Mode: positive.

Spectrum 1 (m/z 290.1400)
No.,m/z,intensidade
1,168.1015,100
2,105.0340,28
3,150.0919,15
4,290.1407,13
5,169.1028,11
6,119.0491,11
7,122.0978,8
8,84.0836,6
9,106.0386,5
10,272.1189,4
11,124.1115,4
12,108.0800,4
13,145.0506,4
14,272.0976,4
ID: Tentatively Benzoylecgonine, CN1C2CCC1C(C(=O)O)C(OC(=O)c1ccccc1)C2 or a related isomer (C16H19NO4, [M+H]+). Class: Benzene and substituted derivatives. Confidence 0.60. RT = 0.8 min.
Chance of each structure for C16H19NO4 [M+H]+: 45% Benzoylecgonine, CN1C2CCC1C(C(=O)O)C(OC(=O)c1ccccc1)C2; 6% Norcocaine, COC(=O)C1C2CCC(CC1OC(=O)c1ccccc1)N2; 3% CN1C2CCC1CC(OC(=O)c1ccccc1)(C(=O)O)C2; 46% not listed
Fragment ions: 105.0340 C7H5O+; 119.0491 C8H7O+; 124.1115 C8H14N+; 150.0919 C9H12NO+; 168.1015 C9H14NO2+; 290.1407 precursor

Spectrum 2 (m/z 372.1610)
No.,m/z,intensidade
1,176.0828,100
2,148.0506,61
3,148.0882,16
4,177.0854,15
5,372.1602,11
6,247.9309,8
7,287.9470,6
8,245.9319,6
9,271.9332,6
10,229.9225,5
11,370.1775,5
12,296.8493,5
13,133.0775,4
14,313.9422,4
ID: Tentatively Trazodone, O=c1n(CCCN2CCN(c3cccc(Cl)c3)CC2)nc2ccccn12 (C19H22ClN5O, [M+H]+). A better scan would help confirm this. Confidence 0.50. RT = 2.3 min.
Chance of each structure for C19H22ClN5O [M+H]+: 50% Trazodone, O=c1n(CCCN2CCN(c3cccc(Cl)c3)CC2)nc2ccccn12; 7% O=c1n(CCCN2CCN(c3ccc(Cl)cc3)CC2)nc2ccccn12; 3% O=c1n(CCCN2CCN(c3ccccc3Cl)CC2)nc2ccccn12; 40% not listed
Fragment ions: 133.0775 C7H14Cl+; 148.0506 C7H6N3O+; 148.0882 C7H15ClN+; 372.1602 precursor

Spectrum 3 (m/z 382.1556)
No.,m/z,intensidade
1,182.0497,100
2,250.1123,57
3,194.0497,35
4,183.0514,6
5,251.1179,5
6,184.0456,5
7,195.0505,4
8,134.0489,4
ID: Likely CSc1nc(NCC=C(C)C)c2ncn(C3OC(CO)C(O)C3O)c2n1 (C16H23N5O4S, [M+H]+). Confidence 0.77. RT = 3.6 min.
Chance of each structure for C16H23N5O4S [M+H]+: 77% CSc1nc(NCC=C(C)C)c2ncn(C3OC(CO)C(O)C3O)c2n1; 23% not listed
Fragment ions: 182.0497 C6H8N5S+; 184.0456 C5H6N5O3+; 250.1123 C11H16N5S+ (piece *n1cnc2c(NCC=C(C)C)nc(SC)nc21)

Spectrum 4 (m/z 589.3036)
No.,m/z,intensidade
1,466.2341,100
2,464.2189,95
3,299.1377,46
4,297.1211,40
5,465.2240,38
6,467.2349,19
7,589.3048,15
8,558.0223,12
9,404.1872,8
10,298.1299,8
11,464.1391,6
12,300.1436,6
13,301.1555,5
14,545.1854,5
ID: Ion C33H41N4O6+, likely [M+H]+ of C33H40N4O6; structure open. Confidence 0.80. RT = 3.7 min.
Chance of each structure for C33H40N4O6 [M+H]+: 23% C=CC1=C(C)C(CC2=NC(=Cc3[nH]c(CC4NC(=O)C(C)=C4CC)c(C)c3CCC(=O)O)C(CCC(=O)O)=C2C)NC1=O; 4% CCC1=C(C)C(C=c2[nH]c(=Cc3[nH]c(CC4NC(=O)C(C)=C4CC)c(C)c3CCC(=O)O)c(CCC(=O)O)c2C)=NC1=O; 73% not listed
Fragment ions: 298.1299 C14H20NO6+; 299.1377 C17H19N2O3+; 301.1555 C17H21N2O3+; 404.1872 C25H26NO4+; 589.3048 precursor

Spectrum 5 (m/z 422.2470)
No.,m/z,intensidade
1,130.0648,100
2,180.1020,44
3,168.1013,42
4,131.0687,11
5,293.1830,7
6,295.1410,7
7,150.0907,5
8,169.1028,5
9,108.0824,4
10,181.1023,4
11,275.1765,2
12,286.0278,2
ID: Ion C25H32N3O3+, likely [M+H]+ of C25H31N3O3; structure open. Confidence 0.90. RT = 4.5 min.
Fragment ions: 130.0648 C9H8N+; 150.0907 C9H12NO+; 168.1013 C9H14NO2+; 180.1020 C10H14NO2+

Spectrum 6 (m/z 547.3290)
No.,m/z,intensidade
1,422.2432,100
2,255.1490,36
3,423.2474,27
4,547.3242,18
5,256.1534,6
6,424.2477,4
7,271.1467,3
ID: Ion C32H43N4O4+, likely [M+H]+ of C32H42N4O4; structure open. Confidence 0.80. RT = 4.6 min.
Fragment ions: 255.1490 C16H19N2O+; 422.2432 C25H32N3O3+; 547.3242 precursor

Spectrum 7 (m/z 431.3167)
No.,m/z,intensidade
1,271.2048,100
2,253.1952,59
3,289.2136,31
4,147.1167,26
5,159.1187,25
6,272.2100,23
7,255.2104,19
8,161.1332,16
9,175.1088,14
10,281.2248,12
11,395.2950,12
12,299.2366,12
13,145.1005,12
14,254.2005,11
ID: Ion C27H43O4+, likely [M+H]+ of C27H42O4; structure open. Confidence 0.83. RT = 5.1 min.
Chance of each structure for C27H42O4 [M+H]+: 6% 1beta-Hydroxycrabbogenin, C=C1CCC2(OC1)OC1CC3C4CCC5CC(O)CC(O)C5(C)C4CCC3(C)C1C2C; 5% CC1C2C(CC3C4CCC5CC(O)CCC5(C)C4C=CC32C)OC12CCC(C)(O)CO2; 4% Nuatigenin, CC1C2C(CC3C4CC=C5CC(O)CCC5(C)C4CCC32C)OC12CCC(C)(CO)O2; 85% not listed
Fragment ions: 145.1005 C11H13+; 147.1167 C11H15+; 161.1332 C12H17+; 253.1952 C19H25+; 255.2104 C19H27+; 271.2048 C19H27O+; 281.2248 C21H29+; 299.2366 C21H31O+; 395.2950 C27H39O2+ (loss of 2 H2O)

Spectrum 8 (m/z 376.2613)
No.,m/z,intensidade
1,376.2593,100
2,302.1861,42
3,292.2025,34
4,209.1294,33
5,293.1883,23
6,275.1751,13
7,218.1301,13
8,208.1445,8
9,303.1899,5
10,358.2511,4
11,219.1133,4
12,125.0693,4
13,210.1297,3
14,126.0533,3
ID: Tentatively CC(C)(C)C(=O)Nc1cc(NC(=O)C(C)(C)C)cc(NC(=O)C(C)(C)C)c1 or a related isomer (C21H33N3O3, [M+H]+). Confidence 0.52. RT = 5.3 min.
Chance of each structure for C21H33N3O3 [M+H]+: 41% CC(C)(C)C(=O)Nc1cc(NC(=O)C(C)(C)C)cc(NC(=O)C(C)(C)C)c1; 59% not listed
Fragment ions: 208.1445 C11H18N3O+; 209.1294 C11H17N2O2+; 219.1133 C12H15N2O2+; 275.1751 C16H23N2O2+; 292.2025 C16H26N3O2+ (loss of C5H8O); 302.1861 C17H24N3O2+ (loss of C4H10O); 358.2511 C21H32N3O2+ (loss of H2O); 376.2593 precursor

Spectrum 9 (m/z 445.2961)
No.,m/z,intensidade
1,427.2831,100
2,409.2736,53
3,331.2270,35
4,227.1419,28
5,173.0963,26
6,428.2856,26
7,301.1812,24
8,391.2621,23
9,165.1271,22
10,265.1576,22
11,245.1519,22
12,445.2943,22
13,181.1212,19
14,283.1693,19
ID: Ion C27H41O5+, likely [M+H]+ of C27H40O5; structure open. Confidence 0.88. RT = 5.7 min.
Chance of each structure for C27H40O5 [M+H]+: 10% CC1CCC2(OC1)OC1CC3C4CCC5=CC(O)C(O)CC5(C)C4CC(=O)C3(C)C1C2C; 5% CC1CCC2(OC1)OC1CC3C4CCC5CC(=O)CCC5(C)C4CC(=O)C3(C)C1(O)C2C; 85% not listed
Fragment ions: 165.1271 C11H17O+; 173.0963 C12H13O+; 181.1212 C11H17O2+; 227.1419 C16H19O+; 245.1519 C16H21O2+; 283.1693 C19H23O2+; 301.1812 C19H25O3+; 331.2270 C21H31O3+; 391.2621 C27H35O2+ (loss of 3 H2O); 409.2736 C27H37O3+ (loss of 2 H2O); 427.2831 C27H39O4+ (loss of H2O); 445.2943 precursor

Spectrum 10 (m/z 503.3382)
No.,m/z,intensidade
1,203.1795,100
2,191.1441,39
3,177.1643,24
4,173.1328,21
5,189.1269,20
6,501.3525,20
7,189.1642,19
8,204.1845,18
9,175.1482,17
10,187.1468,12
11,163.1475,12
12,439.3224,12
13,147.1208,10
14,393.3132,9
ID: Likely Medicagenic acid, CC1(C)CCC2(C(=O)O)CCC3(C)C(=CCC4C5(C)CC(O)C(O)C(C)(C(=O)O)C5CCC43C)C2C1 or a close isomer (C30H46O6, [M+H]+). Confidence 0.80. RT = 5.7 min.
Chance of each structure for C30H46O6 [M+H]+: 38% Medicagenic acid, CC1(C)CCC2(C(=O)O)CCC3(C)C(=CCC4C5(C)CC(O)C(O)C(C)(C(=O)O)C5CCC43C)C2C1; 62% not listed
Fragment ions: 163.1475 C12H19+; 173.1328 C13H17+; 175.1482 C13H19+; 177.1643 C13H21+; 187.1468 C14H19+; 189.1269 C13H17O+; 189.1642 C14H21+; 191.1441 C13H19O+; 203.1795 C15H23+; 393.3132 C28H41O+; 439.3224 C29H43O3+ (loss of CH2O2 + H2O)

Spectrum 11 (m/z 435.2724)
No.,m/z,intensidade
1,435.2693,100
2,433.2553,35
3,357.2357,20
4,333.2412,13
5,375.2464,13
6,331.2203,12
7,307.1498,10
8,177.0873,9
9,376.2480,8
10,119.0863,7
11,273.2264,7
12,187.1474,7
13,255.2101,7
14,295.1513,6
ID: Neutral losses: C6H12O6 to 255.2101. Fragments with one fitting formula: 119.0863 C9H11+. No confident formula. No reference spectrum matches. RT = 5.8 min

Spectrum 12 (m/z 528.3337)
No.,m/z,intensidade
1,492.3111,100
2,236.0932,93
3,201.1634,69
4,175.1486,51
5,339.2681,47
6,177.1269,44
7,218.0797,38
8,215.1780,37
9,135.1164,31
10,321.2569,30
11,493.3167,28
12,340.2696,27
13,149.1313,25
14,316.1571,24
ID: Tentatively CC(CCC(=O)Nc1ccc(O)c(C(=O)O)c1)C1CCC2C3C(O)CC4CC(O)CCC4(C)C3CCC12C or a related isomer (C31H45NO6, [M+H]+). Class: Steroids and steroid derivatives. Confidence 0.51. RT = 6.2 min.
Chance of each structure for C31H45NO6 [M+H]+: 21% CC(CCC(=O)Nc1ccc(O)c(C(=O)O)c1)C1CCC2C3C(O)CC4CC(O)CCC4(C)C3CCC12C; 79% not listed
Fragment ions: 135.1164 C10H15+; 149.1313 C11H17+; 175.1486 C13H19+; 177.1269 C12H17O+; 201.1634 C15H21+; 215.1780 C16H23+; 218.0797 C12H12NO3+; 236.0932 C12H14NO4+; 321.2569 C24H33+; 339.2681 C24H35O+; 492.3111 C31H42NO4+ (loss of 2 H2O)

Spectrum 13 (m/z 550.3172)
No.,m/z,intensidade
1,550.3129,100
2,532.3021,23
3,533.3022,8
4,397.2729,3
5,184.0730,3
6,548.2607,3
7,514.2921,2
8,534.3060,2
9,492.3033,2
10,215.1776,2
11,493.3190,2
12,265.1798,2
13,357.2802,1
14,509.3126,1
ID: Ion C31H45NNaO6+, likely [M+Na]+ of C31H45NO6; structure open. Class: Steroids and steroid derivatives. A better scan would help confirm this. Confidence 0.91. RT = 6.4 min.
Chance of each structure for C31H45NO6 [M+Na]+: 13% CC(CCC(=O)Nc1ccc(O)c(C(=O)O)c1)C1CCC2C3CCC4CC(O)CCC4(C)C3CC(O)C12C (in silico); 4% CC(CCC(=O)Nc1ccc(O)c(C(=O)O)c1)C1CCC2C3C(O)CC4CC(O)CCC4(C)C3CCC12C; 83% not listed
Fragment ions: 184.0730 C10H11NNaO+; 265.1798 C16H25O3+; 357.2802 C24H37O2+; 532.3021 C31H43NNaO5+ (loss of H2O); 550.3129 precursor

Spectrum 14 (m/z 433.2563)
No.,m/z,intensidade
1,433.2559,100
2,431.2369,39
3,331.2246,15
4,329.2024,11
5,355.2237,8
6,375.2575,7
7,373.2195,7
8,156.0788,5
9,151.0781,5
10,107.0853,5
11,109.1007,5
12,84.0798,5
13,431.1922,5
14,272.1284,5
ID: Fragments with one fitting formula: 109.1007 C8H13+, 107.0853 C8H11+, 84.0798 C5H10N+. No confident formula. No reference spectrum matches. RT = 6.5 min

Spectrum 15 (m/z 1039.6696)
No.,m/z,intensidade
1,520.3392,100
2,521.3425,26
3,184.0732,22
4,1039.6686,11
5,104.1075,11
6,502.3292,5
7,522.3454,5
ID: Best ion formula, uncertain: C52H101N2O14P2+. Some main peaks are unassigned, so the spectrum may be mixed. RT = 6.6 min

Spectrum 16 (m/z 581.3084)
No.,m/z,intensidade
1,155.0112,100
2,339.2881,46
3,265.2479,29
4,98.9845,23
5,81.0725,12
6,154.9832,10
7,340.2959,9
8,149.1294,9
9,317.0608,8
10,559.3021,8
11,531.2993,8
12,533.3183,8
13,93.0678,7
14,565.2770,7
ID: Ion C27H50O11P+, likely [M+H-H2O]+ of C27H51O12P; structure open. A better scan would help confirm this. Confidence 0.88. RT = 6.8 min.
Fragment ions: 98.9845 H4O4P+; 154.9832 C2H3O8+; 155.0112 C3H8O5P+; 339.2881 C21H39O3+; 565.2770 C26H46O11P+ (loss of CH4)

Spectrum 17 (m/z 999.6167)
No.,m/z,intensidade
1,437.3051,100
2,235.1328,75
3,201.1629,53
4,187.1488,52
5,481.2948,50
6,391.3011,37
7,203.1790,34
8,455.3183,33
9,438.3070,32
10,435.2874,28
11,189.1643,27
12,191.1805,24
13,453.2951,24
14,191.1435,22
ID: No confident formula. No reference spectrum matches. RT = 6.8 min

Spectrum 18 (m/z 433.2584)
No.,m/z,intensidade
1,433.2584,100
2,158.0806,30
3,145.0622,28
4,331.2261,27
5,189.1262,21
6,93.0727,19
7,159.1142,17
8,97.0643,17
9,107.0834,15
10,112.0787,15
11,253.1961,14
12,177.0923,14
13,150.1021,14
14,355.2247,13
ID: Best ion formula, uncertain: C25H37O6+. RT = 7.1 min

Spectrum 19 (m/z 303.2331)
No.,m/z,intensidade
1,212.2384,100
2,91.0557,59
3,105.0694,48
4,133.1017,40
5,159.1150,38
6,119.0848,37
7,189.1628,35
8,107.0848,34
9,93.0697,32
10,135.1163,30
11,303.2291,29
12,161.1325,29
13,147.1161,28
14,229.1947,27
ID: Composition C20H31O2+; not identified further. Confidence 0.95. RT = 7.2 min.
Fragment ions: 93.0697 C7H9+; 105.0694 C8H9+; 107.0848 C8H11+; 119.0848 C9H11+; 133.1017 C10H13+; 135.1163 C10H15+; 147.1161 C11H15+; 161.1325 C12H17+; 189.1628 C14H21+; 229.1947 C17H25+ (loss of C3H6O2); 303.2291 precursor

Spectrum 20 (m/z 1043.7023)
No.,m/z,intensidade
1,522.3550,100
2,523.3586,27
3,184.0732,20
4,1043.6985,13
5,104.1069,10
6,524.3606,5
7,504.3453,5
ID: Composition C52H105N2O14P2+; not identified further. Some main peaks are unassigned, so the spectrum may be mixed. RT = 7.4 min

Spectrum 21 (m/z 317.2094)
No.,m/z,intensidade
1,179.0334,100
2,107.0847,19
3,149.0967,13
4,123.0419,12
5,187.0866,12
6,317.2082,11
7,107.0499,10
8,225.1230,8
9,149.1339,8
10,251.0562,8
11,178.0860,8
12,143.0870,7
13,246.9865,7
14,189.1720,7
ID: Best ion formula, uncertain: C15H29N2O5+. This spectrum alone may not be enough to confirm it. Some main peaks are unassigned, so the spectrum may be mixed. RT = 7.5 min

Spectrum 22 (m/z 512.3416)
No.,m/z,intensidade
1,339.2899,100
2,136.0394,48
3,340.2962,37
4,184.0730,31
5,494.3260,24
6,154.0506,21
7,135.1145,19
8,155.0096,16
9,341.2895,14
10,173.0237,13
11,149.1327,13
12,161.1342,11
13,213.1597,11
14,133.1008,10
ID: Fragments with one fitting formula: 149.1327 C11H17+, 133.1008 C10H13+. No confident formula. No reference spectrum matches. RT = 7.7 min

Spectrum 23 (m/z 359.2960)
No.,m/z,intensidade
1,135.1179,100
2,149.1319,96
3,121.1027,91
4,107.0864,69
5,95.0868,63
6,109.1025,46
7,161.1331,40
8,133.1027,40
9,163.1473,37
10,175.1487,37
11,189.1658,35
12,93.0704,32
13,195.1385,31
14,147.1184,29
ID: Tentatively Lithocholic acid, CC(CCC(=O)O)C1CCC2C3CCC4CC(O)CCC4(C)C3CCC12C (C24H40O3, [M+H-H2O]+). Class: Steroids and steroid derivatives. Confidence 0.59. RT = 7.8 min.
Chance of each structure for C24H40O3 [M+H-H2O]+: 59% Lithocholic acid, CC(CCC(=O)O)C1CCC2C3CCC4CC(O)CCC4(C)C3CCC12C; 4% CC(CCC(=O)O)C1CCC2C3CCC4CCCC(O)C4(C)C3CCC12C; 3% 7alpha-Hydroxy-5beta-cholan-24-oic Acid, CC(CCC(=O)O)C1CCC2C3C(O)CC4CCCCC4(C)C3CCC12C; 34% not listed
Fragment ions: 93.0704 C7H9+; 107.0864 C8H11+; 135.1179 C10H15+; 149.1319 C11H17+; 161.1331 C12H17+; 163.1473 C12H19+; 175.1487 C13H19+; 195.1385 C12H19O2+

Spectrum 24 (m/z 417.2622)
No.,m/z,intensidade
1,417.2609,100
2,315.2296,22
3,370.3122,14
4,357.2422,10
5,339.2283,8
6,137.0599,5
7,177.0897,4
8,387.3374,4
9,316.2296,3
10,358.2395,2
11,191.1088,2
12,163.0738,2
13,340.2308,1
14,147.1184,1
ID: Best ion formula, uncertain: C23H38NaO5+. Confidence 0.69. RT = 7.8 min.
Fragment ions: 137.0599 C8H9O2+; 163.0738 C8H12NaO2+; 339.2283 C21H32NaO2+ (loss of C2H6O3); 417.2609 precursor

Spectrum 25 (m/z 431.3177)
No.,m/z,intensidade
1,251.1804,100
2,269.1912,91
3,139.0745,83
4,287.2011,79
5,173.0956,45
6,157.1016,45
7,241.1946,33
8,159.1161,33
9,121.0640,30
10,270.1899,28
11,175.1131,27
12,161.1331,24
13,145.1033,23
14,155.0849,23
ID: Composition C27H43O4+; not identified further. Confidence 1.00. RT = 8.0 min.
Fragment ions: 121.0640 C8H9O+; 139.0745 C8H11O2+; 155.0849 C12H11+; 157.1016 C12H13+; 159.1161 C12H15+; 161.1331 C12H17+; 173.0956 C12H13O+; 175.1131 C12H15O+; 241.1946 C18H25+; 269.1912 C19H25O+; 287.2011 C19H27O2+

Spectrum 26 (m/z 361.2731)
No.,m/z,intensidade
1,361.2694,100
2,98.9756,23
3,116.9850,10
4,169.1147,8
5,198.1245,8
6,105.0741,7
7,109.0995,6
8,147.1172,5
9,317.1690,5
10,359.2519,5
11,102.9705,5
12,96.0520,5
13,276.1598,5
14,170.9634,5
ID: Composition C21H38NaO3+; not identified further. Another ion of the same compound would help confirm this. RT = 9.4 min

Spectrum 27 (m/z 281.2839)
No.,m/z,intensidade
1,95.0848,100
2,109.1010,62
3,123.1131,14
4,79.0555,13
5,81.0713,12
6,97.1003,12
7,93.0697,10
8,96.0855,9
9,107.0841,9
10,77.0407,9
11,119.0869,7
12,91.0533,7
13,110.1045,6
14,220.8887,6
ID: Best ion formula, uncertain: C19H37O+. Another ion of the same compound would help confirm this. Confidence 0.89. RT = 9.9 min.
Fragment ions: 79.0555 C6H7+; 93.0697 C7H9+; 95.0848 C7H11+; 97.1003 C7H13+; 109.1010 C8H13+

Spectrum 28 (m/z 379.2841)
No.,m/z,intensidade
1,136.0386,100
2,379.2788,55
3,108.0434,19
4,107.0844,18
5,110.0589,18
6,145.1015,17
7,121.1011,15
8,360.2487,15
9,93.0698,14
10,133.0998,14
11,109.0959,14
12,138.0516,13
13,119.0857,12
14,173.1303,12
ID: Fragments with one fitting formula: 145.1015 C11H13+, 121.1011 C9H13+, 119.0857 C9H11+, 93.0698 C7H9+. No confident formula. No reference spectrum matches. RT = 10.2 min

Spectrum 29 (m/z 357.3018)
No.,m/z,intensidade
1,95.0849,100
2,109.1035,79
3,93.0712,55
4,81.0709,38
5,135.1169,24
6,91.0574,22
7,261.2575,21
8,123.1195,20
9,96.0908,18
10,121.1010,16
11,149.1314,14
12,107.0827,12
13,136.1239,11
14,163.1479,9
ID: Fragments with one fitting formula: 135.1169 C10H15+, 121.1010 C9H13+, 81.0709 C6H9+. No confident formula. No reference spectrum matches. RT = 10.3 min

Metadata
Organism: Homo sapiens and Solanum lycopersicum mixture
Instrument: maXis
This injection: serum percent: 25; extract: 70/30 methanol/water, SPE Oasis HLB; material: mixture of human serum (NIST SRM 1950), human fecal extracts and tomato seedling extract
Project: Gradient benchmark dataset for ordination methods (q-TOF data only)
